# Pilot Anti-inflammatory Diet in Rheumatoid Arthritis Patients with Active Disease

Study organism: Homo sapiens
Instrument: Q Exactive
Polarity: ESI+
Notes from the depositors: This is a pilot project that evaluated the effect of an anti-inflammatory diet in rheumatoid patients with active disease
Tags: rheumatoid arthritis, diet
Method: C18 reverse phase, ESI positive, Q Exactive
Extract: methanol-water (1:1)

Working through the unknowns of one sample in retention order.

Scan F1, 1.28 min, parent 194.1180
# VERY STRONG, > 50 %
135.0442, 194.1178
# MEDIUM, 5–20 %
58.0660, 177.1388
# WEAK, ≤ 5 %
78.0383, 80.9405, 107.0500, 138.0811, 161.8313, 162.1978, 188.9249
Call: [M]+ of C11H16NO2; best candidate, uncertain: (4-carboxyphenyl)methyl-trimethylazanium, C[N+](C)(C)Cc1ccc(C(=O)O)cc1. (p = 0.55).
Chance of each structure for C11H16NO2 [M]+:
  (4-carboxyphenyl)methyl-trimethylazanium, C[N+](C)(C)Cc1ccc(C(=O)O)cc1 0.55
  (3-carboxyphenyl)methyl-trimethylazanium, C[N+](C)(C)Cc1cccc(C(=O)O)c1 0.06
  something else 0.39
Assigned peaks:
  194.1178 precursor
  135.0442 C8H7O2+ (loss of C3H9N)
  107.0500 C7H7O+ (loss of C4H9NO)
  58.0660 C3H8N+

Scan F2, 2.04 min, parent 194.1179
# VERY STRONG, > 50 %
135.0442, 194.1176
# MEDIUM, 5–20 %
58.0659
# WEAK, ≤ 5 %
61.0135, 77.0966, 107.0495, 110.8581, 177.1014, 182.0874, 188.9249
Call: [M]+ of C11H16NO2; best candidate, uncertain: (4-carboxyphenyl)methyl-trimethylazanium, C[N+](C)(C)Cc1ccc(C(=O)O)cc1. (p = 0.57).
Chance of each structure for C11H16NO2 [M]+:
  (4-carboxyphenyl)methyl-trimethylazanium, C[N+](C)(C)Cc1ccc(C(=O)O)cc1 0.57
  (3-carboxyphenyl)methyl-trimethylazanium, C[N+](C)(C)Cc1cccc(C(=O)O)c1 0.06
  something else 0.37
Assigned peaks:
  194.1176 precursor
  135.0442 C8H7O2+ (loss of C3H9N)
  107.0495 C7H7O+ (loss of C4H9NO)
  58.0659 C3H8N+

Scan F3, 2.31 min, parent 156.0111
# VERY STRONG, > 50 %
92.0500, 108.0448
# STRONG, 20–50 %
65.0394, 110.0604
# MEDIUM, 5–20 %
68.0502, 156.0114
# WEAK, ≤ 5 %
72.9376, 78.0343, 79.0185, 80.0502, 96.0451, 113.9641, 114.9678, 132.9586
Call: Likely Sulfanilic acid, Nc1ccc(S(=O)(=O)O)cc1 (C6H7NO3S, [M+H-H2O]+). Likely class: Benzene and substituted derivatives. (p = 0.86).
Chance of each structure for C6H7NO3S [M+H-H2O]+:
  Sulfanilic acid, Nc1ccc(S(=O)(=O)O)cc1 0.86
  something else 0.14
Assigned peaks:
  156.0114 precursor
  108.0448 C6H6NO+ (loss of OS)
  92.0500 C6H6N+ from *c1ccc(N)cc1
  68.0502 C4H6N+ (loss of C2O2S)
  65.0394 C5H5+ (loss of CHNO2S)

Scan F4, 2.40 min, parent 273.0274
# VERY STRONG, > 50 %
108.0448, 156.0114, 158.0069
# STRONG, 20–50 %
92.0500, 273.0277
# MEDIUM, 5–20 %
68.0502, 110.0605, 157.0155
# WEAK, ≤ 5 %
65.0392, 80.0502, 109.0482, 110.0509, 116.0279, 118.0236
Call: By mass alone: 110.0605 C6H8NO+, 108.0448 C6H6NO+, 92.0500 C6H6N+, 68.0502 C4H6N+.

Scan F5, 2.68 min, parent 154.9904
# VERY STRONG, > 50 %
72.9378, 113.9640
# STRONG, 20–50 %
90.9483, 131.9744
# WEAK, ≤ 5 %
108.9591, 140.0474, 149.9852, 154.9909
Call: Reads as inorganic or metal-containing ion. (p = 0.80)

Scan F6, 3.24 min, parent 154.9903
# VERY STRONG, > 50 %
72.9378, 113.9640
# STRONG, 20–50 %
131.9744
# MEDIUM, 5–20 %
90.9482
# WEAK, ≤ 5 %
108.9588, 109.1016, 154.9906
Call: Reads as inorganic or metal-containing ion. (p = 0.80)

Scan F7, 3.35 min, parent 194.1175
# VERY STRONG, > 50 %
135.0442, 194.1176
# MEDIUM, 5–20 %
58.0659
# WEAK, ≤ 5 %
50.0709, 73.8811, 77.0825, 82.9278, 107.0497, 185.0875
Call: [M]+ of C11H16NO2; best candidate, uncertain: (4-carboxyphenyl)methyl-trimethylazanium, C[N+](C)(C)Cc1ccc(C(=O)O)cc1. (p = 0.58).
Chance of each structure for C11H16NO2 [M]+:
  (4-carboxyphenyl)methyl-trimethylazanium, C[N+](C)(C)Cc1ccc(C(=O)O)cc1 0.58
  (3-carboxyphenyl)methyl-trimethylazanium, C[N+](C)(C)Cc1cccc(C(=O)O)c1 0.06
  something else 0.36
Assigned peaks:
  194.1176 precursor
  135.0442 C8H7O2+ (loss of C3H9N)
  107.0497 C7H7O+ (loss of C4H9NO)
  58.0659 C3H8N+

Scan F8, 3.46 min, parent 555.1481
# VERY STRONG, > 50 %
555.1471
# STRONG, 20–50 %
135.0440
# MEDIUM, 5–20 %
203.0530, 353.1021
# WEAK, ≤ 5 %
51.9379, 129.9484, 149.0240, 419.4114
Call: Ion formula probably C26H28NaO12+. (p = 0.75).
Assigned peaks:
  555.1471 precursor
  353.1021 C20H17O6+
  203.0530 C6H12NaO6+
  149.0240 C8H5O3+
  135.0440 C8H7O2+

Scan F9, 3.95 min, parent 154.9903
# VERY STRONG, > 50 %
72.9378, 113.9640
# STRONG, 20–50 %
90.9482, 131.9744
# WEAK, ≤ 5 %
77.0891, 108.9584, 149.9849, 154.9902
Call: Reads as inorganic or metal-containing ion. (p = 0.80)

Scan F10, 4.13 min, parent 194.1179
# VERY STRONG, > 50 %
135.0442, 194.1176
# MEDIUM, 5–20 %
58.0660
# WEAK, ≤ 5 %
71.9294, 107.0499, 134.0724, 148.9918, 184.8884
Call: [M]+ of C11H16NO2; best candidate, uncertain: (4-carboxyphenyl)methyl-trimethylazanium, C[N+](C)(C)Cc1ccc(C(=O)O)cc1. (p = 0.58).
Chance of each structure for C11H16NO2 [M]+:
  (4-carboxyphenyl)methyl-trimethylazanium, C[N+](C)(C)Cc1ccc(C(=O)O)cc1 0.58
  (3-carboxyphenyl)methyl-trimethylazanium, C[N+](C)(C)Cc1cccc(C(=O)O)c1 0.06
  something else 0.36
Assigned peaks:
  194.1176 precursor
  135.0442 C8H7O2+ (loss of C3H9N)
  107.0499 C7H7O+ (loss of C4H9NO)
  58.0660 C3H8N+

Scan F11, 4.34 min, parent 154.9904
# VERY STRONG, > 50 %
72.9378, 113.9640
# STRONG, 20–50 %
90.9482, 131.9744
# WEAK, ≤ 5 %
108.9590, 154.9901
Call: Reads as inorganic or metal-containing ion. (p = 0.80)

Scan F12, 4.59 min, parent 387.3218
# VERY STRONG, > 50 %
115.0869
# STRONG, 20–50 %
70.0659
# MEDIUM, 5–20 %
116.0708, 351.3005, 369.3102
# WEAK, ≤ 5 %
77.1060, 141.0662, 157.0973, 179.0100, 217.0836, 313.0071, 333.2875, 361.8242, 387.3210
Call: [M+H]+ of C21H42N2O4; a weak lead is 3-hydroxyhexadecanoyl ornithine, CCCCCCCCCCCCCC(O)CC(=O)NC(CCCN)C(=O)O or something close to it. (p = 0.56).
Chance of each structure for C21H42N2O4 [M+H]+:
  3-hydroxyhexadecanoyl ornithine, CCCCCCCCCCCCCC(O)CC(=O)NC(CCCN)C(=O)O 0.56
  something else 0.44
Assigned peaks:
  387.3210 precursor
  351.3005 C21H39N2O2+ (loss of 2 H2O)
  116.0708 C5H10NO2+
  115.0869 C5H11N2O+
  70.0659 C4H8N+

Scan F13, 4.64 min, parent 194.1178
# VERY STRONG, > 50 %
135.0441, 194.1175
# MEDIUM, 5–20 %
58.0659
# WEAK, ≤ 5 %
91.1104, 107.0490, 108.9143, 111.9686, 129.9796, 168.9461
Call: [M]+ of C11H16NO2; best candidate, uncertain: (4-carboxyphenyl)methyl-trimethylazanium, C[N+](C)(C)Cc1ccc(C(=O)O)cc1. (p = 0.58).
Chance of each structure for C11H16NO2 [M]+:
  (4-carboxyphenyl)methyl-trimethylazanium, C[N+](C)(C)Cc1ccc(C(=O)O)cc1 0.58
  (3-carboxyphenyl)methyl-trimethylazanium, C[N+](C)(C)Cc1cccc(C(=O)O)c1 0.06
  something else 0.36
Assigned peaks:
  194.1175 precursor
  135.0441 C8H7O2+ (loss of C3H9N)
  107.0490 C7H7O+ (loss of C4H9NO)
  58.0659 C3H8N+

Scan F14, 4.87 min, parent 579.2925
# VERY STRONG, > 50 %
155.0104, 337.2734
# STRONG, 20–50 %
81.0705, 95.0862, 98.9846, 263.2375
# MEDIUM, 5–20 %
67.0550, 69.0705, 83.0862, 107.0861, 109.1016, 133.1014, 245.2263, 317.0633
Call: Ion formula probably C27H48O11P+. Likely class: Glycerophospholipids. (p = 0.81).
Assigned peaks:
  337.2734 C21H37O3+
  317.0633 C9H18O10P+
  263.2375 C18H31O+
  245.2263 C18H29+
  155.0104 C3H8O5P+
  133.1014 C10H13+
  109.1016 C8H13+
  107.0861 C8H11+
  98.9846 H4O4P+
  95.0862 C7H11+
  83.0862 C6H11+
  81.0705 C6H9+
  69.0705 C5H9+
  67.0550 C5H7+

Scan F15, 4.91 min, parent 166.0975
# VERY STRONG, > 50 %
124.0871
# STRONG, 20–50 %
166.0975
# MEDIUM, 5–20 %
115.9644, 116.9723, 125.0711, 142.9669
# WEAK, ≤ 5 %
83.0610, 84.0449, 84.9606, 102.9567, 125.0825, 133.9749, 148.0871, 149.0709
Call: Ion C8H12N3O+, likely [M+H]+ of C8H11N3O; structure open. (p = 0.88).
Chance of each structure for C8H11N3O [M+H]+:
  N-(2,5-dimethylpyrimidin-4-yl)acetamide, CC(=O)Nc1nc(C)ncc1C (in silico) 0.08
  N-(4,6-dimethylpyrimidin-2-yl)acetamide, CC(=O)Nc1nc(C)cc(C)n1 0.04
  something else 0.88
Assigned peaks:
  166.0975 precursor
  125.0711 C6H9N2O+ (loss of C2H3N)
  124.0871 C6H10N3+ (loss of C2H2O)

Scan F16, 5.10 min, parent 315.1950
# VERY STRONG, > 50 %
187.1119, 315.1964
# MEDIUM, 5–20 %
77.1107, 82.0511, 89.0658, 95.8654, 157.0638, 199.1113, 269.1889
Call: [M+H]+ of C20H26O3; a weak lead is CC(C)c1ccc2c(c1)C(=O)CC1C(C)(C(=O)O)CCCC21C or something close to it. This scan alone may not settle the call. (p = 0.57).
Chance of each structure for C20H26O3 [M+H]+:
  CC(C)c1ccc2c(c1)C(=O)CC1C(C)(C(=O)O)CCCC21C 0.39
  something else 0.61
Assigned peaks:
  315.1964 precursor
  199.1113 C14H15O+
  187.1119 C13H15O+

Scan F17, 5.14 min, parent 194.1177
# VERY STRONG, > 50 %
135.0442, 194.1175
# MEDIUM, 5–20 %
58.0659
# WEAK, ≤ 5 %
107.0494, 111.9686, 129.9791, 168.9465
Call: [M]+ of C11H16NO2; best candidate, uncertain: (4-carboxyphenyl)methyl-trimethylazanium, C[N+](C)(C)Cc1ccc(C(=O)O)cc1. (p = 0.58).
Chance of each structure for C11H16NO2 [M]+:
  (4-carboxyphenyl)methyl-trimethylazanium, C[N+](C)(C)Cc1ccc(C(=O)O)cc1 0.58
  (3-carboxyphenyl)methyl-trimethylazanium, C[N+](C)(C)Cc1cccc(C(=O)O)c1 0.06
  something else 0.36
Assigned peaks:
  194.1175 precursor
  135.0442 C8H7O2+ (loss of C3H9N)
  107.0494 C7H7O+ (loss of C4H9NO)
  58.0659 C3H8N+

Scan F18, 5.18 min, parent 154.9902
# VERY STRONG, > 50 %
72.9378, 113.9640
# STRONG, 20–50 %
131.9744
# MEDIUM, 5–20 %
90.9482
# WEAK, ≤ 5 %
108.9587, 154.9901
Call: Reads as inorganic or metal-containing ion. (p = 0.80)

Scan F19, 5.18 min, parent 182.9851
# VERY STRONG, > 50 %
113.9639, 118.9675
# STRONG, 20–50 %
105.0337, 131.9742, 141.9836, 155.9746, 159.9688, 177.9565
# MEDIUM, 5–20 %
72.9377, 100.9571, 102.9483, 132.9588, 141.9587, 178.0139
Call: Reads as inorganic or metal-containing ion. (p = 0.80)

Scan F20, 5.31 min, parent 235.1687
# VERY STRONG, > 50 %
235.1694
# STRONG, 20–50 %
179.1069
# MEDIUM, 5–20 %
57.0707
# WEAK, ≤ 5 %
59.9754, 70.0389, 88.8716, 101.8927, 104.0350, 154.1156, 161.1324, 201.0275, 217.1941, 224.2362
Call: Likely 3,5-Ditert-butyl-4-hydroxybenzaldehyde, CC(C)(C)c1cc(C=O)cc(C(C)(C)C)c1O (C15H22O2, [M+H]+). (p = 0.86).
Chance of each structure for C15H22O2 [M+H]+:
  3,5-Ditert-butyl-4-hydroxybenzaldehyde, CC(C)(C)c1cc(C=O)cc(C(C)(C)C)c1O 0.86
  3,5-Di-tert-butylsalicylaldehyde, CC(C)(C)c1cc(C=O)c(O)c(C(C)(C)C)c1 0.06
  something else 0.08
Assigned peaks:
  235.1694 precursor
  179.1069 C11H15O2+ from *c1cc(C=O)cc(C(C)(C)C)c1O
  161.1324 C12H17+ (loss of C3H6O2)
  57.0707 C4H9+ from *C(C)(C)C

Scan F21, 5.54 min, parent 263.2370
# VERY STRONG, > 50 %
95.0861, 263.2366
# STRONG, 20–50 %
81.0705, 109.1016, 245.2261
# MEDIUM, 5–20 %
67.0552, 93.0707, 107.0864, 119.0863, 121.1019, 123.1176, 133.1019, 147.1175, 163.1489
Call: The ion is C18H31O+. Likely class: Fatty Acyls. (p = 1.00).
Assigned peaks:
  263.2366 precursor
  245.2261 C18H29+ (loss of H2O)
  163.1489 C12H19+
  147.1175 C11H15+
  133.1019 C10H13+
  123.1176 C9H15+
  121.1019 C9H13+
  119.0863 C9H11+
  109.1016 C8H13+
  107.0864 C8H11+
  95.0861 C7H11+
  93.0707 C7H9+
  81.0705 C6H9+
  67.0552 C5H7+

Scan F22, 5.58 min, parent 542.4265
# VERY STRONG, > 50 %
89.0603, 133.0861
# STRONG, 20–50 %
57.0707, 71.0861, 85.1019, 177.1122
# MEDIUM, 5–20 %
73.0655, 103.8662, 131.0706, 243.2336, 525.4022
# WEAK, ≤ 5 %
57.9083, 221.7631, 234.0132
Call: [M+NH4]+ of C27H56O9; a weak lead is CCCCCCCCCCCOCCOCCOCCOCCOCCOCCOCCOCCO or something close to it. (p = 0.60).
Chance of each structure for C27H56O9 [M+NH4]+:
  CCCCCCCCCCCOCCOCCOCCOCCOCCOCCOCCOCCO 0.60
  something else 0.40
Assigned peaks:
  525.4022 C27H57O9+ (loss of NH3)
  177.1122 C8H17O4+
  133.0861 C6H13O3+
  131.0706 C6H11O3+
  89.0603 C4H9O2+
  85.1019 C6H13+
  73.0655 C4H9O+
  71.0861 C5H11+
  57.0707 C4H9+

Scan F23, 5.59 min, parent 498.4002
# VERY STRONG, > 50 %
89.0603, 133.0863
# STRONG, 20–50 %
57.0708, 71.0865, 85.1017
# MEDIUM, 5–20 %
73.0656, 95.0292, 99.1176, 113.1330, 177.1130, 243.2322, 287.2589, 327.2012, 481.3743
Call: [M+NH4]+ of C25H52O8; a weak lead is CCCCCCCCCCCOCCOCCOCCOCCOCCOCCOCCO or something close to it. (p = 0.69).
Chance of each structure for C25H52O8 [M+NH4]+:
  CCCCCCCCCCCOCCOCCOCCOCCOCCOCCOCCO 0.69
  something else 0.31
Assigned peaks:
  481.3743 C25H53O8+ (loss of NH3)
  327.2012 C14H31O8+
  243.2322 C15H31O2+
  177.1130 C8H17O4+
  133.0863 C6H13O3+
  113.1330 C8H17+
  99.1176 C7H15+
  89.0603 C4H9O2+
  85.1017 C6H13+
  73.0656 C4H9O+
  71.0865 C5H11+
  57.0708 C4H9+

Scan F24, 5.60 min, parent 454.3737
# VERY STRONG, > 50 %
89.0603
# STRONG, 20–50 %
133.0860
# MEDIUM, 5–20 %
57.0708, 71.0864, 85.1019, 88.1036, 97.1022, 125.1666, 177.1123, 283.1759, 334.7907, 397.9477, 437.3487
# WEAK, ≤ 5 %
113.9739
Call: [M+NH4]+ of C23H48O7; a weak lead is CCCCCCCCCCCOCCOCCOCCOCCOCCOCCO or something close to it. (p = 0.65).
Chance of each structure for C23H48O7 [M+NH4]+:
  CCCCCCCCCCCOCCOCCOCCOCCOCCOCCO 0.65
  something else 0.35
Assigned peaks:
  437.3487 C23H49O7+ (loss of NH3)
  283.1759 C12H27O7+
  177.1123 C8H17O4+
  133.0860 C6H13O3+
  97.1022 C7H13+
  89.0603 C4H9O2+
  85.1019 C6H13+
  71.0864 C5H11+
  57.0708 C4H9+

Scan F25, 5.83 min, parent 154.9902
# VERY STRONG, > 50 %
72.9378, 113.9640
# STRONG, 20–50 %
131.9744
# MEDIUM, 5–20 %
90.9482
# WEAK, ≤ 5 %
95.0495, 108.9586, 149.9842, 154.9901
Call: Reads as inorganic or metal-containing ion. (p = 0.80)

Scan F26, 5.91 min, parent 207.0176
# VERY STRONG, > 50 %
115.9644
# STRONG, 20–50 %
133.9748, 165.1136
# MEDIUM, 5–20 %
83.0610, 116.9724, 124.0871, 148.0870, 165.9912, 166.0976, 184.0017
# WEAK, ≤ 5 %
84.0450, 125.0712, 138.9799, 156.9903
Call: By mass alone: 83.0610 C4H7N2+.

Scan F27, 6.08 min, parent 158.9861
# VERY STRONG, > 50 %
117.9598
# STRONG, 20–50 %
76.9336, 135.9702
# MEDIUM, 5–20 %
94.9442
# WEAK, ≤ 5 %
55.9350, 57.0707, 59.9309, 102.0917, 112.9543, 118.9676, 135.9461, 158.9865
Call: Reads as inorganic or metal-containing ion. (p = 0.80)

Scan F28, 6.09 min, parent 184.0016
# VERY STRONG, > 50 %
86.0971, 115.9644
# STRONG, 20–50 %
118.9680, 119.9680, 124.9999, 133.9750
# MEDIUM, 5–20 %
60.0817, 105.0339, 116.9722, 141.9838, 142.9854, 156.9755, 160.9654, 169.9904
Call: Reads as inorganic or metal-containing ion. (p = 0.80)

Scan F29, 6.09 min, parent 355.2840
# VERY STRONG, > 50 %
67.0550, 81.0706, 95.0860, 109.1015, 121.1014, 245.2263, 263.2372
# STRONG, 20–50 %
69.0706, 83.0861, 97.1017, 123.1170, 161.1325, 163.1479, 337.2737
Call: Ion C21H39O4+, likely [M+H]+ of C21H38O4; structure open. (p = 0.96).
Assigned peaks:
  337.2737 C21H37O3+ (loss of H2O)
  263.2372 C18H31O+ (loss of C3H8O3)
  245.2263 C18H29+
  163.1479 C12H19+
  161.1325 C12H17+
  123.1170 C9H15+
  121.1014 C9H13+
  109.1015 C8H13+
  97.1017 C7H13+
  95.0860 C7H11+
  83.0861 C6H11+
  81.0706 C6H9+
  69.0706 C5H9+
  67.0550 C5H7+
